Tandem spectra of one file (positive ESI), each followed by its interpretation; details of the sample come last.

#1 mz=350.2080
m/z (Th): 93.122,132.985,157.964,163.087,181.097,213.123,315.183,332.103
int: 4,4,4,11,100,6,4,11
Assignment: Ion formula probably C18H28N3O4+. This scan alone may not settle the call. Eluted at 2.8 min.
Assigned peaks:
  163.087 C9H11N2O+
  181.097 C9H13N2O2+
  213.123 C10H17N2O3+
Candidates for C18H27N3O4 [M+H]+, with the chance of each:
  0.04 Phe-Ile-Ala, CCC(C)C(NC(=O)C(N)Cc1ccccc1)C(=O)NC(C)C(=O)O
  0.04 Leu-Phe-Ala, CC(C)CC(N)C(=O)NC(Cc1ccccc1)C(=O)NC(C)C(=O)O
  0.03 Ile-Phe-Ala, CCC(C)C(N)C(=O)NC(Cc1ccccc1)C(=O)NC(C)C(=O)O
  0.89 something else

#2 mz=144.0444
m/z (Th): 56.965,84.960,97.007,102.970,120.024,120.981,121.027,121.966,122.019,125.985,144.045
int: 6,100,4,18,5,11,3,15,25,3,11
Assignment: Ion formula probably C9H6NO+. This scan alone may not settle the call. Much of the strong signal is not assigned to this ion. Eluted at 2.5 min.

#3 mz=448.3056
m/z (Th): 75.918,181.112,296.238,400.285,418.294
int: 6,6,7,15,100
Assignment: Ion formula probably C26H42NO5+. Eluted at 2.6 min.
Assigned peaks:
  296.238 C21H30N+
  400.285 C25H38NO3+ (loss of CH4O2)
  418.294 C25H40NO4+ (loss of CH2O)
Candidates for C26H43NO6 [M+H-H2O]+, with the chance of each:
  0.27 glycocholic acid, CC(CCC(=O)NCC(=O)O)C1CCC2C3C(O)CC4CC(O)CCC4(C)C3CC(O)C12C
  0.73 something else

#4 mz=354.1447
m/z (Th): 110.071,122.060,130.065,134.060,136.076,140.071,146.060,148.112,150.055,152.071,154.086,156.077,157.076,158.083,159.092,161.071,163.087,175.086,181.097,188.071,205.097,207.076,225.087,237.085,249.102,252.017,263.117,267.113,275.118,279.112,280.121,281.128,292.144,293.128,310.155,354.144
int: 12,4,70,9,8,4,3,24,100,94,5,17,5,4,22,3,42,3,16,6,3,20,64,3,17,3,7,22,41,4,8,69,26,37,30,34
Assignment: Likely formula C19H19N3O4 ([M+H]+, ion C19H20N3O4+). Eluted at 2.6 min.
Assigned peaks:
  110.071 C5H8N3+
  122.060 C7H8NO+
  130.065 C9H8N+
  134.060 C8H8NO+
  136.076 C8H10NO+
  148.112 C10H14N+
  150.055 C8H8NO2+
  152.071 C8H10NO2+
  154.086 C8H12NO2+
  156.077 C6H10N3O2+
  157.076 C10H9N2+
  159.092 C10H11N2+
  163.087 C9H11N2O+
  181.097 C9H13N2O2+
  188.071 C11H10NO2+
  207.076 C10H11N2O3+
  225.087 C10H13N2O4+
  249.102 C16H13N2O+
  263.117 C17H15N2O+ (loss of C2H5NO3)
  267.113 C16H15N2O2+ (loss of C3H5NO2)
  275.118 C18H15N2O+ (loss of CH5NO3)
  279.112 C17H15N2O2+ (loss of C2H5NO2)
  281.128 C17H17N2O2+ (loss of C2H3NO2)
  292.144 C18H18N3O+ (loss of CH2O3)
  293.128 C18H17N2O2+ (loss of CH3NO2)
  310.155 C18H20N3O2+ (loss of CO2)
  354.144 C19H20N3O4+ (precursor)
Candidates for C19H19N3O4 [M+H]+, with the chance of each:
  0.46 Cc1ncc(CO)c(C2NC(C(=O)O)Cc3c2[nH]c2ccccc32)c1O
  0.09 Cc1ncc(CO)c(C=NC(Cc2c[nH]c3ccccc23)C(=O)O)c1O
  0.03 O=C(O)C1=CC(=CC=NC(Cc2c[nH]c3ccccc23)C(=O)O)CCN1
  0.42 something else

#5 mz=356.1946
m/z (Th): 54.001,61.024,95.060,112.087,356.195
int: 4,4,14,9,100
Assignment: Likely formula C18H27N3O3 ([M+Na]+, ion C18H27N3NaO3+). Another ion of the same compound would help confirm this. Eluted at 2.8 min.
Assigned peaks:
  95.060 C5H7N2+
  112.087 C5H10N3+
  356.195 C18H27N3NaO3+ (precursor)

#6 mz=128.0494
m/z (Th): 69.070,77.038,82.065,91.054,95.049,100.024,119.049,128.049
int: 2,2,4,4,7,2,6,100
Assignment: Ion formula probably C9H6N+. Another ion of the same compound would help confirm this. Eluted at 2.7 min.

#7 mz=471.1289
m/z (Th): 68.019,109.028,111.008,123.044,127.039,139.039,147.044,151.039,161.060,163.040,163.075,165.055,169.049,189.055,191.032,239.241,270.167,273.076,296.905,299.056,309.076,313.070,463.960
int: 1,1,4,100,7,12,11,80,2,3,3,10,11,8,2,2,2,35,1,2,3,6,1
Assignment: Ion formula probably C24H23O10+. Eluted at 2.8 min.
Assigned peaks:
  123.044 C7H7O2+
  127.039 C6H7O3+
  139.039 C7H7O3+
  147.044 C9H7O2+
  151.039 C8H7O3+
  165.055 C9H9O3+
  169.049 C8H9O4+
  189.055 C11H9O3+
  273.076 C15H13O5+
  313.070 C17H13O6+

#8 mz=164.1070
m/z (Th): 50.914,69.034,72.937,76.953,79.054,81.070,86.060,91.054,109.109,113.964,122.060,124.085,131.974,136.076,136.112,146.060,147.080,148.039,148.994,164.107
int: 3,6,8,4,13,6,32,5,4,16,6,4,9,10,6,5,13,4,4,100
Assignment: Ion formula probably C10H14NO+. Eluted at 2.6 min.
Assigned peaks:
  69.034 C4H5O+ (loss of C6H9N)
  79.054 C6H7+ (loss of C4H7NO)
  81.070 C6H9+ (loss of C4H5NO)
  86.060 C4H8NO+ (loss of C6H6)
  91.054 C7H7+ (loss of C3H7NO)
  122.060 C7H8NO+ (loss of C3H6)
  136.076 C8H10NO+ (loss of C2H4)
  136.112 C9H14N+ (loss of CO)
  147.080 C10H11O+ (loss of NH3)
  164.107 C10H14NO+ (precursor)

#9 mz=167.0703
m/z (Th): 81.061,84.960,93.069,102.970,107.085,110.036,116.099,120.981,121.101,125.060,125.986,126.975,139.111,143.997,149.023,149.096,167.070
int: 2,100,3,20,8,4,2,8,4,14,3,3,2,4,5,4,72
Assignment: Likely formula C9H10O3 ([M+H]+, ion C9H11O3+). Much of the strong signal is not assigned to this ion. Eluted at 2.7 min.

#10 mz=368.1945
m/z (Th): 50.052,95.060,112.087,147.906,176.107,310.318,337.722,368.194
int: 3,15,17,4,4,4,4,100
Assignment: Low-mass fragments fit 112.087 C5H10N3+, 95.060 C5H7N2+. Eluted at 2.9 min.

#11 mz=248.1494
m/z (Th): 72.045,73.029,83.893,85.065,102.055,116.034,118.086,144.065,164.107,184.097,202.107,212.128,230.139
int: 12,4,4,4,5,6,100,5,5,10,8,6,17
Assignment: Likely CCOC(=O)CCNC(=O)C(O)C(C)(C)CO (C11H21NO5, [M+H]+). Class: Carboxylic acids and derivatives. Eluted at 2.6 min.
Assigned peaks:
  72.045 C3H6NO+
  102.055 C4H8NO2+
  116.034 C4H6NO3+
  118.086 C5H12NO2+ (*NCCC(=O)OCC)
  144.065 C6H10NO3+
  164.107 C10H14NO+ (loss of CH8O4)
  184.097 C9H14NO3+ (loss of C2H8O2)
  202.107 C9H16NO4+ (loss of C2H6O)
  212.128 C11H18NO3+ (loss of 2 H2O)
  230.139 C11H20NO4+ (loss of H2O)
Candidates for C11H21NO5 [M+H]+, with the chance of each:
  0.73 CCOC(=O)CCNC(=O)C(O)C(C)(C)CO
  0.27 something else

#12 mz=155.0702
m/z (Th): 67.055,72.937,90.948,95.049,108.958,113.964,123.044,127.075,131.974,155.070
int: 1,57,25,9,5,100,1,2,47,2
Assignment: Ion formula C8H11O3+; adduct and structure open. Much of the strong signal is not assigned to this ion. Eluted at 2.7 min.

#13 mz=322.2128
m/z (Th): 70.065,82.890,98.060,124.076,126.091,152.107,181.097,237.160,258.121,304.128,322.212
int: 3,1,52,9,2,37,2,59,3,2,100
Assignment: Likely formula C17H27N3O3 ([M+H]+, ion C17H28N3O3+). Eluted at 2.5 min.
Assigned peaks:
  70.065 C4H8N+
  98.060 C5H8NO+
  124.076 C7H10NO+
  152.107 C9H14NO+
  237.160 C13H21N2O2+ (loss of C4H7NO)
  322.212 C17H28N3O3+ (precursor)

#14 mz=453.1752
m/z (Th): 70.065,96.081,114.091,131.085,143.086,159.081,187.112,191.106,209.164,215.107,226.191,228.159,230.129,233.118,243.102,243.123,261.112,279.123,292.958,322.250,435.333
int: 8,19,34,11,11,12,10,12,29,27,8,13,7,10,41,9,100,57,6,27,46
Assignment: Ion formula probably C22H29O10+. Eluted at 2.9 min.
Assigned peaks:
  131.085 C10H11+
  143.086 C11H11+
  159.081 C11H11O+
  187.112 C13H15O+
  191.106 C12H15O2+
  215.107 C14H15O2+
  233.118 C14H17O3+
  243.123 C12H19O5+
  261.112 C15H17O4+
  279.123 C15H19O5+

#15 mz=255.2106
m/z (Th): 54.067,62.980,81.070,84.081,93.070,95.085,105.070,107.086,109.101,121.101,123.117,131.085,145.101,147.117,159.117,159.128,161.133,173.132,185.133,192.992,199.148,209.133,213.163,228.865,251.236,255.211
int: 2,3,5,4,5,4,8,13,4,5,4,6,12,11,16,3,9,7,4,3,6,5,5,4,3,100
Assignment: Mass differences fit C3H6 to 213.163, C4H8 to 199.148. Low-mass fragments fit 173.132 C13H17+, 161.133 C12H17+, 159.117 C12H15+, 147.117 C11H15+, 145.101 C11H13+, 131.085 C10H11+, 123.117 C9H15+, 109.101 C8H13+, 107.086 C8H11+, 105.070 C8H9+, 95.085 C7H11+, 93.070 C7H9+, 81.070 C6H9+. Eluted at 2.6 min.

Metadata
Source given for the study: environmental samples
Instrument: Q Exactive
Method: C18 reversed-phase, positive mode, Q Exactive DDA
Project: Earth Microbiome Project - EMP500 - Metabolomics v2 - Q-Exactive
